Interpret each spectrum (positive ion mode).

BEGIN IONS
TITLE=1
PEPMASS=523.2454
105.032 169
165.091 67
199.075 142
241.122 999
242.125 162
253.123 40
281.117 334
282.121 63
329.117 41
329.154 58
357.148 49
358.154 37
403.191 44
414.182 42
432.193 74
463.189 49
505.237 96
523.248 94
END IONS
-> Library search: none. Tentative formulas, best first: C22H39N2O12+ (100% of fragment height). Elutes at 8.4 min.

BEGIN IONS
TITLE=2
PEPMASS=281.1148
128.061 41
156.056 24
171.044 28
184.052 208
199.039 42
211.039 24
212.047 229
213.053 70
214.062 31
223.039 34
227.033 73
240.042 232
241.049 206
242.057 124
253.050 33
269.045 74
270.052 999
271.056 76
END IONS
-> Reads as metal adduct ion. Elutes at 8.5 min.

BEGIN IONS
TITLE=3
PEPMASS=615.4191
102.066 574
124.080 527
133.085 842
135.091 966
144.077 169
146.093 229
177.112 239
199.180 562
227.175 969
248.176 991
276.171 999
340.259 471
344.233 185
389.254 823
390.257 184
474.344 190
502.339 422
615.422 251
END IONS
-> [M+H]+ of C33H54N6O5; probably GameXPeptide F, CC(C)CC1NC(=O)C(Cc2ccc(N)cc2)NC(=O)C(CC(C)C)NC(=O)C(CC(C)C)NC(=O)C(CC(C)C)NC1=O or a near isomer. Likely class: Carboxylic acids and derivatives. Elutes at 8.5 min.
Candidates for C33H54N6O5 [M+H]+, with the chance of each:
  70% GameXPeptide F, CC(C)CC1NC(=O)C(Cc2ccc(N)cc2)NC(=O)C(CC(C)C)NC(=O)C(CC(C)C)NC(=O)C(CC(C)C)NC1=O
  30% not listed
Annotated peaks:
  102.066 C3H8N3O+
  135.091 C8H11N2+
  199.180 C11H23N2O+
  227.175 C12H23N2O2+
  248.176 C14H22N3O+
  344.233 C20H30N3O2+
  389.254 C21H33N4O3+
  615.422 C33H55N6O5+ (precursor)

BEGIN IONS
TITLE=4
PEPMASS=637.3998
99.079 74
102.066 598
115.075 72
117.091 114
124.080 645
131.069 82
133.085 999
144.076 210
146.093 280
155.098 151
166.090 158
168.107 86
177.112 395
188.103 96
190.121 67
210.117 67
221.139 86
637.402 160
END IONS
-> [M+Na]+ of C33H54N6O5; a weak lead is GameXPeptide F, CC(C)CC1NC(=O)C(Cc2ccc(N)cc2)NC(=O)C(CC(C)C)NC(=O)C(CC(C)C)NC(=O)C(CC(C)C)NC1=O or something close to it. This ion alone may not settle the call. Elutes at 8.5 min.
Annotated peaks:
  99.079 C6H11O+
  102.066 C3H8N3O+
  115.075 C6H11O2+
  117.091 C6H13O2+
  210.117 C5H16N5O4+
  637.402 C33H54N6NaO5+ (precursor)

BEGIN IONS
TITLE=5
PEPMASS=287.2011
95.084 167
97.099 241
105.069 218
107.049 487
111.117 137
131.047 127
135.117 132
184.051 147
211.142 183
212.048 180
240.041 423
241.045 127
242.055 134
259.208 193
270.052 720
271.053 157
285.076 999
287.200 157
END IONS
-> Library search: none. No formula scored well. Neutral losses: CO to 259.208. By mass alone: 135.117 C10H15+, 111.117 C8H15+, 97.099 C7H13+. Elutes at 8.7 min.

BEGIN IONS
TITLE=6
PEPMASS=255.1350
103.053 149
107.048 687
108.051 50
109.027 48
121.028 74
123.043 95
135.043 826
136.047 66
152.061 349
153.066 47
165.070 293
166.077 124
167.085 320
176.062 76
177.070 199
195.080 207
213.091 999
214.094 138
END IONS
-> Likely calcium adduct ion: CaC14H24Na+. Elutes at 8.8 min.

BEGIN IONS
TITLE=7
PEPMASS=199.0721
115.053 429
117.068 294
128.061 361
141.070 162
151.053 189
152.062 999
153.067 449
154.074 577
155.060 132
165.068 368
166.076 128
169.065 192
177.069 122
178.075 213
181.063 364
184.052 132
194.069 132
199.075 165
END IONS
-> Best ion formula, uncertain: C13H11O2+. Elutes at 8.8 min.
Annotated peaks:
  115.053 C9H7+
  117.068 C9H9+
  141.070 C11H9+
  151.053 C12H7+
  169.065 C12H9O+
  181.063 C13H9O+
  199.075 C13H11O2+ (precursor)

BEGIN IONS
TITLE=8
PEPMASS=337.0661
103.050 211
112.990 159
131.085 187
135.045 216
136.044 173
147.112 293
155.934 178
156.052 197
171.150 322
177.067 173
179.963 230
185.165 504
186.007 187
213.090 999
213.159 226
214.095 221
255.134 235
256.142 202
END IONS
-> Best ion formula, uncertain: C17H14NaO6+. This ion alone may not settle the call. Some main peaks are unassigned, so the spectrum may be mixed. Elutes at 8.9 min.

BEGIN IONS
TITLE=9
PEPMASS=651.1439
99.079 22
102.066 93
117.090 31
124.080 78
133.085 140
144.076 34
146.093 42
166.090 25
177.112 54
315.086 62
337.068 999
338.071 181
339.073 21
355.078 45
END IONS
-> Best ion formula, uncertain: C34H28NaO12+. Elutes at 9.0 min.
Annotated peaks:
  315.086 C17H15O6+

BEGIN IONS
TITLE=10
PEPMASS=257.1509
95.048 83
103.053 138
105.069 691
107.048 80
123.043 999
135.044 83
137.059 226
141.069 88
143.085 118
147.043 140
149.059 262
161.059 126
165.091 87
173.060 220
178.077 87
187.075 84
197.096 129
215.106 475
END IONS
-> Best ion formula, uncertain: C12H21N2O4+. This spectrum alone may not be enough to confirm it. Elutes at 9.1 min.
Candidates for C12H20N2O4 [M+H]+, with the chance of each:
  15% CC(=O)NC(C(=O)N1CCCC1C(=O)O)C(C)C
  85% not listed
Annotated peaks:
  95.048 C6H7O+
  103.053 C8H7+
  105.069 C8H9+
  107.048 C7H7O+
  123.043 C7H7O2+
  135.044 C8H7O2+
  137.059 C8H9O2+
  141.069 C11H9+
  143.085 C11H11+
  147.043 C9H7O2+
  149.059 C9H9O2+
  161.059 C10H9O2+
  165.091 C10H13O2+

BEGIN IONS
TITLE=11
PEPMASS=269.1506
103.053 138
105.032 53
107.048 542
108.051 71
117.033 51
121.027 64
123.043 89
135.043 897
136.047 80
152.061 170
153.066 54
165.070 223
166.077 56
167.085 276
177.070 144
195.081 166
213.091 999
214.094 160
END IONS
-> Best ion formula, uncertain: C18H21O2+. A better scan would help confirm this. Elutes at 9.3 min.
Annotated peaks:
  103.053 C8H7+
  105.032 C7H5O+
  107.048 C7H7O+
  117.033 C8H5O+
  121.027 C7H5O2+
  123.043 C7H7O2+
  135.043 C8H7O2+
  165.070 C13H9+
  167.085 C13H11+
  195.081 C14H11O+
  213.091 C14H13O2+

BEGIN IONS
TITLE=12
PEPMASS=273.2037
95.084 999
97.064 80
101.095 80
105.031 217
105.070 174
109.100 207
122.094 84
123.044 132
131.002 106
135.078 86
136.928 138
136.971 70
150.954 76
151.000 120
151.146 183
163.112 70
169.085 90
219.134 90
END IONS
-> Best ion formula, uncertain: C15H29O4+. Elutes at 9.6 min.
Annotated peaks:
  95.084 C7H11+
  97.064 C6H9O+
  101.095 C6H13O+
  105.031 C7H5O+
  105.070 C8H9+
  109.100 C8H13+
  123.044 C7H7O2+
  135.078 C9H11O+
  151.146 C11H19+

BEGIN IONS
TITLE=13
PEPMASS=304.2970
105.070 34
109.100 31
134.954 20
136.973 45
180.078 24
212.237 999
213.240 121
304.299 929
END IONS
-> Best ion formula, uncertain: C21H38N+. Elutes at 9.7 min.
Annotated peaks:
  212.237 C14H30N+
  304.299 C21H38N+ (precursor)

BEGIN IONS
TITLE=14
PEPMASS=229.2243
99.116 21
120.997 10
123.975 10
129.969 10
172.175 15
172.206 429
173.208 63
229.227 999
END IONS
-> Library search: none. Tentative formulas, best first: C13H29N2O+ (38% of fragment height). Elutes at 9.8 min.

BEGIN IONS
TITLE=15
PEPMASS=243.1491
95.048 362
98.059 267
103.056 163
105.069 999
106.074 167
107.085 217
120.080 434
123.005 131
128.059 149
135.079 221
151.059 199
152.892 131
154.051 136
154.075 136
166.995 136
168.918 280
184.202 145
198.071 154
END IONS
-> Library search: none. Tentative formulas, best first: C15H19N2O+ (57% of fragment height). Elutes at 9.8 min.

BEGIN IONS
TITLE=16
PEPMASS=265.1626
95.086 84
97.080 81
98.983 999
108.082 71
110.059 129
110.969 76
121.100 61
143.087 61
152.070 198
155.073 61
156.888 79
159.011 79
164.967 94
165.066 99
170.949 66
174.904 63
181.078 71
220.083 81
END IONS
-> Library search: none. No formula scored well. By mass alone: 108.082 C7H10N+, 95.086 C7H11+. Elutes at 10.1 min.

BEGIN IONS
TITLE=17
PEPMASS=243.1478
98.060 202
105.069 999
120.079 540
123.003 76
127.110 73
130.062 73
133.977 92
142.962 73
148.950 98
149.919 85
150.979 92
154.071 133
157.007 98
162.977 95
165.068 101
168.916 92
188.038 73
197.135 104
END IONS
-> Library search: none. Tentative formulas, best first: C15H19N2O+ (38% of fragment height). Elutes at 10.4 min.

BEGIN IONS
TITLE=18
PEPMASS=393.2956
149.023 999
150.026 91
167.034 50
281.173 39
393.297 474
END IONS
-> Ion C22H42NaO4+, likely [M+Na]+ of C22H42O4; structure open. Elutes at 14.5 min.

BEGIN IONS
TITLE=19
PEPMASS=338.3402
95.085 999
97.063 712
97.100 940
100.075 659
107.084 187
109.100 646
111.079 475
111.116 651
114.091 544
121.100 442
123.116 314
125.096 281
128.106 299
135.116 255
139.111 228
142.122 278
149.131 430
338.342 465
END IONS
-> Ion C22H44NO+, likely [M+H]+ of C22H43NO; structure open. Likely class: Fatty Acyls. Elutes at 14.5 min.
Annotated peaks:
  95.085 C7H11+
  97.063 C6H9O+
  97.100 C7H13+
  100.075 C5H10NO+
  107.084 C8H11+
  109.100 C8H13+
  111.079 C7H11O+
  111.116 C8H15+
  114.091 C6H12NO+
  121.100 C9H13+
  123.116 C9H15+
  125.096 C8H13O+
  128.106 C7H14NO+
  135.116 C10H15+
  139.111 C9H15O+
  142.122 C8H16NO+
  149.131 C11H17+
  338.342 C22H44NO+ (precursor)

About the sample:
Organism or sample type: Photorhabdus or Xenorhabdus
Acquired on: impact
Preparation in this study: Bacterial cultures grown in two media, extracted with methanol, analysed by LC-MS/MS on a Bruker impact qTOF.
Method: Bruker impact qTOF LC-MS/MS
Extract: methanol
Material: bacterial culture extract
Dataset: PhotoXeno Thai screen
MassIVE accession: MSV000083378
